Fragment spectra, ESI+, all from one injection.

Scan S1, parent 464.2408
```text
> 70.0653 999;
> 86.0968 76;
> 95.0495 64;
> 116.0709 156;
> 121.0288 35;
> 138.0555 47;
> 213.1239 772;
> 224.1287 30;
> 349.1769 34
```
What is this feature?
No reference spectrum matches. Ranked ion formulas (unconfirmed): C23H34N3O7+ (score 0.64, explains 100%). The first would be C23H33N3O7 as [M+H]+. Low-mass fragments fit 116.0709 C5H10NO2+, 86.0968 C5H12N+, 70.0653 C4H8N+. Elutes at 4.8 min.

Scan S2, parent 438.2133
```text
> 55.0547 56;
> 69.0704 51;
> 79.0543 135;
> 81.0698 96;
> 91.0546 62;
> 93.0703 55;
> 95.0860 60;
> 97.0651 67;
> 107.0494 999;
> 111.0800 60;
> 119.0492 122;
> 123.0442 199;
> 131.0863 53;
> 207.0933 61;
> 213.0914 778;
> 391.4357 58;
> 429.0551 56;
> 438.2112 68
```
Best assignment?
Ion C22H32NO8+, likely [M+NH4]+ of C22H28O8; structure open. Elutes at 4.9 min.

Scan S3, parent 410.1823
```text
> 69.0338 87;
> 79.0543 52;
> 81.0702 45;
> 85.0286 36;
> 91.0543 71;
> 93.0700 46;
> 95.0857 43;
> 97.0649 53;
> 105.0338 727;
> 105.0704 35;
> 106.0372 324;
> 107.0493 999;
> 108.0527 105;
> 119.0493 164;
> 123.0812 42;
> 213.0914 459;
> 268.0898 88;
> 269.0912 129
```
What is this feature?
Tentative composition C20H28NO8+. A better scan would help confirm this. Elutes at 4.9 min.

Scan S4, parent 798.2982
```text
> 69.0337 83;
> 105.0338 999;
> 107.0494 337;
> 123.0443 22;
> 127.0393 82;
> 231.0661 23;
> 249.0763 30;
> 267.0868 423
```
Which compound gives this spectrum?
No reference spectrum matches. Formula: undetermined. Low-mass fragments fit 127.0393 C6H7O3+, 107.0494 C7H7O+, 69.0337 C4H5O+. Elutes at 5.0 min.

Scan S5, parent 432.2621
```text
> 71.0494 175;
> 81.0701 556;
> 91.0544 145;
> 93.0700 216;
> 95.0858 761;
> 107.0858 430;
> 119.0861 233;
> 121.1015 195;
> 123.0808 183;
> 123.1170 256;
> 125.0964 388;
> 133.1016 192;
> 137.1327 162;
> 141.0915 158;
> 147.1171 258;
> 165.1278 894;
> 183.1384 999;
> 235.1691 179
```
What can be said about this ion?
[M+NH4]+ of C22H30N4O4; a weak lead is Tentoxin, CC(C)CC1NC(=O)C(C)N(C)C(=O)CNC(=O)C(=Cc2ccccc2)N(C)C1=O or something close to it. The call may need more than this one scan. Elutes at 5.1 min.
Candidates for C22H30N4O4 [M+NH4]+, with the chance of each: Tentoxin, CC(C)CC1NC(=O)C(C)N(C)C(=O)CNC(=O)C(=Cc2ccccc2)N(C)C1=O 31%; something else 69%

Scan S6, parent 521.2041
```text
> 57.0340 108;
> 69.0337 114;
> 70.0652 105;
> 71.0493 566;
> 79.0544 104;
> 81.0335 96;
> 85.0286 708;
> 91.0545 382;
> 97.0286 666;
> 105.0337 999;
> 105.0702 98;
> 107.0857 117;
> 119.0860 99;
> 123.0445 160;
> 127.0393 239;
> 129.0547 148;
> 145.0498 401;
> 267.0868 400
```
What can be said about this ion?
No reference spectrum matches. Formula: undetermined. Low-mass fragments fit 97.0286 C5H5O2+, 85.0286 C4H5O2+, 71.0493 C4H7O+. Elutes at 5.1 min.

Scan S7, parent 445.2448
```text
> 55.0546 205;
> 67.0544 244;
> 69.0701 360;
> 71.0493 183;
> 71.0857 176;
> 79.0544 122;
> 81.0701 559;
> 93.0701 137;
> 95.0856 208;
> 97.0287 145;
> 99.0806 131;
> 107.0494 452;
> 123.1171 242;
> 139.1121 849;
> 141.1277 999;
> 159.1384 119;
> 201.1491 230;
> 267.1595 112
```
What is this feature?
Ion C22H37O9+, likely [M+H]+ of C22H36O9; structure open. Elutes at 5.2 min.

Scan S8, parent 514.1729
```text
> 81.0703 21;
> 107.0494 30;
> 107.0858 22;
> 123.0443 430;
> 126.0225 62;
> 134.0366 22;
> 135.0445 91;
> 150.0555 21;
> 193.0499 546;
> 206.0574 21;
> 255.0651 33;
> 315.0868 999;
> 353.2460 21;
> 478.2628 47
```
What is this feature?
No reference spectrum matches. Ranked ion formulas (unconfirmed): C27H32NO5S2+ (score 0.15, explains 91%); C21H33NNaO10S+ (score 0.08, explains 91%). Low-mass fragments fit 123.0443 C7H7O2+. Elutes at 5.2 min.

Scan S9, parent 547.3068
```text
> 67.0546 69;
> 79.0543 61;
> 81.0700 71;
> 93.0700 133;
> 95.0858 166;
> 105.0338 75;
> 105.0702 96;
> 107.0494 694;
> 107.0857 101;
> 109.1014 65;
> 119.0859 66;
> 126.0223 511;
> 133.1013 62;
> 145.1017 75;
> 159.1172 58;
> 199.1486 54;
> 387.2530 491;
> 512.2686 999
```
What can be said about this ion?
Tentative composition C26H47N2O8S+. This ion alone may not settle the call. Elutes at 5.2 min.

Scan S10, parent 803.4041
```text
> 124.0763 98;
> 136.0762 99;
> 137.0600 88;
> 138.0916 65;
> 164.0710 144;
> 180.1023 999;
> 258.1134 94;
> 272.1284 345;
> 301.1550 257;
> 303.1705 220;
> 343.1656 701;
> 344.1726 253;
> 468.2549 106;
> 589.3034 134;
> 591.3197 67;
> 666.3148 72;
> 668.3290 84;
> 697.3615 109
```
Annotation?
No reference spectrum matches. Formula: undetermined. Low-mass fragments fit 138.0916 C8H12NO+, 136.0762 C8H10NO+, 124.0763 C7H10NO+. Elutes at 5.2 min.

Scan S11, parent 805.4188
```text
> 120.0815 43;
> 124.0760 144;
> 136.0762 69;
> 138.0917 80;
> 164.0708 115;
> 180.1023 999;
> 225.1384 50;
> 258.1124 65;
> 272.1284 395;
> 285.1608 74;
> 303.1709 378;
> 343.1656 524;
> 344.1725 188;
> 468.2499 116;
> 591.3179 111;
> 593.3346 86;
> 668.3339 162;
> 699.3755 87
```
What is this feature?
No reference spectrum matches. Formula: undetermined. Low-mass fragments fit 138.0917 C8H12NO+, 136.0762 C8H10NO+, 124.0760 C7H10NO+. Elutes at 5.2 min.

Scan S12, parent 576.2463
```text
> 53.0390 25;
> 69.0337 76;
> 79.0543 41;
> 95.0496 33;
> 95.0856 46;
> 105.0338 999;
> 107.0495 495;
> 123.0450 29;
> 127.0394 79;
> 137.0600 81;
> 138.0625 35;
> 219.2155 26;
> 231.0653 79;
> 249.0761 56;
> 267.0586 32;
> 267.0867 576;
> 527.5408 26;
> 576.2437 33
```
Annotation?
Tentative composition C29H38NO11+. Elutes at 5.3 min.

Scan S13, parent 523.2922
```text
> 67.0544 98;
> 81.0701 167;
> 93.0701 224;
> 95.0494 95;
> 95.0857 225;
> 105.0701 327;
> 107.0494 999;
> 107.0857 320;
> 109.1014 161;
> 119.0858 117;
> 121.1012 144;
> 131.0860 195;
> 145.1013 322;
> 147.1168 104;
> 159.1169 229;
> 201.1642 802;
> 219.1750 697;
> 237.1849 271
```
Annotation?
Tentative composition C28H43O9+. Elutes at 5.3 min.

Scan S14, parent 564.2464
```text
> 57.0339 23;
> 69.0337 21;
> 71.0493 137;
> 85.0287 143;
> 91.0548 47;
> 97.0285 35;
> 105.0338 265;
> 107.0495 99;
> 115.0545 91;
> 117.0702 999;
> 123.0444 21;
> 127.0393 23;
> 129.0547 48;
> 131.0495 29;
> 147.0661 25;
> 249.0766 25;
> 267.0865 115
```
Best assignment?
[M+NH4]+ of C28H34O11; a weak lead is CC1OC(OCC2OC(OCC=Cc3ccccc3)C(O)C(O)C2OC(=O)c2ccccc2)C(O)C(O)C1O or something close to it. Likely class: Fatty Acyls. Elutes at 5.4 min.
Candidates for C28H34O11 [M+NH4]+, with the chance of each: CC1OC(OCC2OC(OCC=Cc3ccccc3)C(O)C(O)C2OC(=O)c2ccccc2)C(O)C(O)C1O 24%; something else 76%

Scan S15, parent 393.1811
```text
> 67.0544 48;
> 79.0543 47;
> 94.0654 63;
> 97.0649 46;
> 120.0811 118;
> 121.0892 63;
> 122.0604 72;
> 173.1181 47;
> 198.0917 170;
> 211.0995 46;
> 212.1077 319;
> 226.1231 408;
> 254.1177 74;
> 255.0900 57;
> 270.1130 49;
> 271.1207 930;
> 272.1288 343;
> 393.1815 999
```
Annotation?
Tentative composition C23H25N2O4+. This ion alone may not settle the call. Elutes at 5.5 min.

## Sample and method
Organism: Mus musculus
Instrument: Q Exactive
Title: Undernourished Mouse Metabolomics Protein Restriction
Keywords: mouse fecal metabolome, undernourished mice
